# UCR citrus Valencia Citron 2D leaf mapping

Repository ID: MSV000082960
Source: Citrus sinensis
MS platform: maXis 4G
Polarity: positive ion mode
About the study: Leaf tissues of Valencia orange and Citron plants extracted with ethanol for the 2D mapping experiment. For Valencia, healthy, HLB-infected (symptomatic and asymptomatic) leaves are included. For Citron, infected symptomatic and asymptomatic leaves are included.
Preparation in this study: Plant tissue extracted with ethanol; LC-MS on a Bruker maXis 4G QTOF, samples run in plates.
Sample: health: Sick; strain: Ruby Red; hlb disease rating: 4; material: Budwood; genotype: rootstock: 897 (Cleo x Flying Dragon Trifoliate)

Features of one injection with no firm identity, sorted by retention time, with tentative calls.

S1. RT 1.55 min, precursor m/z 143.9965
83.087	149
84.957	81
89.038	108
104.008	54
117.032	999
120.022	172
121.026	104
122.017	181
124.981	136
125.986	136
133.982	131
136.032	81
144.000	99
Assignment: Neutral losses: H2O to 125.986.

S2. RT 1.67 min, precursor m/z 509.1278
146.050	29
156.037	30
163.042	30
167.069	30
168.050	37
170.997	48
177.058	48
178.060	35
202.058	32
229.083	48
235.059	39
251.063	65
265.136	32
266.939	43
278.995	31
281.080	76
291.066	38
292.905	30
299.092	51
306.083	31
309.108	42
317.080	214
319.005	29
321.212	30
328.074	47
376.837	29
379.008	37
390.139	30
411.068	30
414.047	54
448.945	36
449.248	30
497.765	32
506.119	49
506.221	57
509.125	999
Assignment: Tentative composition C21H26NaO13+. This ion alone may not settle the call.

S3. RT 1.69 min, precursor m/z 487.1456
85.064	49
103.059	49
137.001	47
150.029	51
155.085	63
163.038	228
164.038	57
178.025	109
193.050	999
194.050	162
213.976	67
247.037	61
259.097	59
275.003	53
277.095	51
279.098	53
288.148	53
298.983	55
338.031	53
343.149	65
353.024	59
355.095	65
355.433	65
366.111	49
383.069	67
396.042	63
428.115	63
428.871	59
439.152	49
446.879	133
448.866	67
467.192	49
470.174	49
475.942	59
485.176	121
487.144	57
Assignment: Tentative composition C21H27O13+. (p = 0.81).
Peaks:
  487.144 C21H27O13+ precursor
  275.003 C9H7O10+
  259.097 C15H15O4+
  193.050 C10H9O4+
  163.038 C9H7O3+
  155.085 C12H11+
  85.064 C5H9O+
Structure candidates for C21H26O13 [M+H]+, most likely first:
  Fabiatrin, COc1cc2ccc(=O)oc2cc1OC1OC(COC2OCC(O)C(O)C2O)C(O)C(O)C1O: 12%
  something else: 88%

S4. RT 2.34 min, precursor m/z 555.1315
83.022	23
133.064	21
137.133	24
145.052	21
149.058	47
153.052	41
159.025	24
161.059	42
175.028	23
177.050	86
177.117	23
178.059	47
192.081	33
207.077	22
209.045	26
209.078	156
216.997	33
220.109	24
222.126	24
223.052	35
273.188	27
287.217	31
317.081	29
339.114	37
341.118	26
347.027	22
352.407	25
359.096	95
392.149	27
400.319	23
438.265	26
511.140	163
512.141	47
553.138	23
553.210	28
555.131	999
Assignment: Tentative composition C22H28NaO15+. (p = 0.58).
Peaks:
  555.131 C22H28NaO15+ precursor
  511.140 C21H28NaO13+
  347.027 C12H11O12+
  341.118 C14H22NaO8+
  317.081 C20H13O4+
  216.997 C7H5O8+
  209.078 C9H14NaO4+
  209.045 C10H9O5+
  207.077 C13H12NaO+
  161.059 C10H9O2+
  159.025 C4H8NaO5+
  153.052 C6H10NaO3+
  137.133 C10H17+
  133.064 C9H9O+

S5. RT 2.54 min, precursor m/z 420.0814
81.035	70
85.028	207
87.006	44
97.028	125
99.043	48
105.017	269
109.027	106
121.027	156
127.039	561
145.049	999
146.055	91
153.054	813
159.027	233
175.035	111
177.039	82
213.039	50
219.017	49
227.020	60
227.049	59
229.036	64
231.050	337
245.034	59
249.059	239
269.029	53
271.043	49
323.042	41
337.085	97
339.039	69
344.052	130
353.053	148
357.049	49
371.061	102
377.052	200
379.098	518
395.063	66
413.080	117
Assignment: Small ions: 105.017 C3H5O4+, 81.035 C5H5O+. Ranked ion formulas (unconfirmed): C22H12F2N3O4+ (score 0.50, explains 89%); C19H13F3N3O5+ (score 0.48, explains 89%).

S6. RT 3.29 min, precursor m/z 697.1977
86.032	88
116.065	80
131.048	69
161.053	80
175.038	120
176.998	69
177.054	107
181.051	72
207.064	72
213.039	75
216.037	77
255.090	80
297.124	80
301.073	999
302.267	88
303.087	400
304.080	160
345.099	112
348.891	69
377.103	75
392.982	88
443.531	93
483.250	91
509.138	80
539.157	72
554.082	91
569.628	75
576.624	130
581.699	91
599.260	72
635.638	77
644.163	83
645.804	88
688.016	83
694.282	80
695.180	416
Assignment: Tentative composition C31H37O18+. (p = 0.78).
Peaks:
  509.138 C16H29O18+
  377.103 C22H17O6+
  345.099 C18H17O7+
  303.087 C16H15O6+
  301.073 C16H13O6+
  213.039 C9H9O6+
  207.064 C11H11O4+
  181.051 C9H9O4+
  177.054 C10H9O3+
  175.038 C10H7O3+
  131.048 C9H7O+

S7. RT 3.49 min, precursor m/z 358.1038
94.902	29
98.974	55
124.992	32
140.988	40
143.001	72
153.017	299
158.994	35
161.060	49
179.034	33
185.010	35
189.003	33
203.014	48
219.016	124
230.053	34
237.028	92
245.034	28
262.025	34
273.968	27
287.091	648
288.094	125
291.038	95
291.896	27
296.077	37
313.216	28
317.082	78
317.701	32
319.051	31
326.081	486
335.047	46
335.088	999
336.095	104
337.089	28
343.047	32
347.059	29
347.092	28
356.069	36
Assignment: Likely metal adduct ion. (p = 0.55)

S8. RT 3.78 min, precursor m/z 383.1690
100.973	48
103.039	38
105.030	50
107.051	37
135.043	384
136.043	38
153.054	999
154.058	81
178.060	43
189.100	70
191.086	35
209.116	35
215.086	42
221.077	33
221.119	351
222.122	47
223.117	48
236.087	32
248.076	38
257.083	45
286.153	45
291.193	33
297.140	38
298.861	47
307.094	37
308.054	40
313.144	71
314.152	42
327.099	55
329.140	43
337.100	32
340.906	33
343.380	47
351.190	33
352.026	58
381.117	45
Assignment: Tentative composition C19H27O8+. This ion alone may not settle the call. (p = 0.64).
Peaks:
  329.140 C19H21O5+
  223.117 C9H19O6+
  221.119 C13H17O3+
  153.054 C8H9O3+
  135.043 C8H7O2+

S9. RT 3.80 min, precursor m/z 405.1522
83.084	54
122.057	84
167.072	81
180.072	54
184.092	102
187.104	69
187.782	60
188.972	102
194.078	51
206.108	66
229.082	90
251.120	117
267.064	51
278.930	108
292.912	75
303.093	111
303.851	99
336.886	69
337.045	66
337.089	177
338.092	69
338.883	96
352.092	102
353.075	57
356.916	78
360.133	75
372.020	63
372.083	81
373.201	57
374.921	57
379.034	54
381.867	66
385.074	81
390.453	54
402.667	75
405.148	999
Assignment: Tentative composition C19H26NaO8+. This scan alone may not settle the call.

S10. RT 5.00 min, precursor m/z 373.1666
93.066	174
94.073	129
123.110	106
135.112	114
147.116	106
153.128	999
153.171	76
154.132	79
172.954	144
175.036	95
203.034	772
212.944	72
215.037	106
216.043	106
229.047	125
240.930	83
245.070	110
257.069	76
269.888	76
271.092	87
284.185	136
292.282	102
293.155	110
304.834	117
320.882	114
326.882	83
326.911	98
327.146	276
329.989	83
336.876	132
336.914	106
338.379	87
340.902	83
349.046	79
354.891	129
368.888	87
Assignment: Tentative composition C21H25O6+. (p = 0.84).
Peaks:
  293.155 C20H21O2+
  229.047 C13H9O4+
  203.034 C11H7O4+
  153.128 C10H17O+
  147.116 C11H15+
Structure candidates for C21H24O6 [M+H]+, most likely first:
  6',7'-Dihydroxybergamottin, CC(=CCOc1c2ccoc2cc2oc(=O)ccc12)CCC(O)C(C)(C)O: 32%
  CC(=CCOc1c2occc2cc2ccc(=O)oc12)CCC(O)C(C)(C)O: 9%
  CC(=CCOc1cc(=O)oc2cc3occc3cc12)CCC(O)C(C)(C)O: 5%
  something else: 54%

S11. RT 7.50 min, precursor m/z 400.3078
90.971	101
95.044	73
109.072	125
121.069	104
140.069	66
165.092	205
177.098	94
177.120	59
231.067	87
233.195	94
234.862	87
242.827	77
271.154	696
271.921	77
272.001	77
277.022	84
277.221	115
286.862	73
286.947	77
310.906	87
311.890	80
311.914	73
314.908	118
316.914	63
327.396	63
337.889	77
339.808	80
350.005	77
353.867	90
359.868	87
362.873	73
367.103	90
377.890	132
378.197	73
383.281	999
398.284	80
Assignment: [M+NH4]+ of C22H38O5; best candidate, uncertain: Triton X-45(n=4), CC(C)(C)CC(C)(C)c1ccc(OCCOCCOCCOCCO)cc1. Likely class: Benzene and substituted derivatives. This scan alone may not settle the call. (p = 0.65).
Peaks:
  383.281 C22H39O5+
  271.154 C14H23O5+
  165.092 C10H13O2+
Structure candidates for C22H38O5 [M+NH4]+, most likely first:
  Triton X-45(n=4), CC(C)(C)CC(C)(C)c1ccc(OCCOCCOCCOCCO)cc1: 65%
  something else: 35%

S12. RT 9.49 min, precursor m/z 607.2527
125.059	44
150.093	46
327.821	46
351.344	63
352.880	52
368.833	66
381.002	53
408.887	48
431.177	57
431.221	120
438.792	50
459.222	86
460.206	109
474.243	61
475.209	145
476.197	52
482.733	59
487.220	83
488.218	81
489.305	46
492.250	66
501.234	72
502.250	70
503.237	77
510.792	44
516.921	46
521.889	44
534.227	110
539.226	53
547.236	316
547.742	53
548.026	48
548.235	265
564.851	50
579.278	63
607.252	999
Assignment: Neutral losses: C5H8O4 to 475.209, C6H8O6 to 431.221.

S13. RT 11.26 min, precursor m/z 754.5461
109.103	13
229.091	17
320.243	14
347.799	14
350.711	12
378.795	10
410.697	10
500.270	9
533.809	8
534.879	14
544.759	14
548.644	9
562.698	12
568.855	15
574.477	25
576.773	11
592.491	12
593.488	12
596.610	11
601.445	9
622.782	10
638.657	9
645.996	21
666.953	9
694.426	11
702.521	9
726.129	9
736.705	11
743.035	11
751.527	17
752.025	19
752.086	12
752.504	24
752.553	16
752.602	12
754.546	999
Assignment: Ion formula C40H77NNaO10+; adduct and structure open. This ion alone may not settle the call.

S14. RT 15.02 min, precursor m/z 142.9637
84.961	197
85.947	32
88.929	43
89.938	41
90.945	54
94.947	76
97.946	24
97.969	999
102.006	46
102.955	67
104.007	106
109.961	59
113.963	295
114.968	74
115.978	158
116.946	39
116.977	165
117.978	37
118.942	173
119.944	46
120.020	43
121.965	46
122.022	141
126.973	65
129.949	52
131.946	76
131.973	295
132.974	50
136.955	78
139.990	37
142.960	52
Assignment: Likely inorganic or metal-containing ion. This scan alone may not settle the call. (p = 0.78)
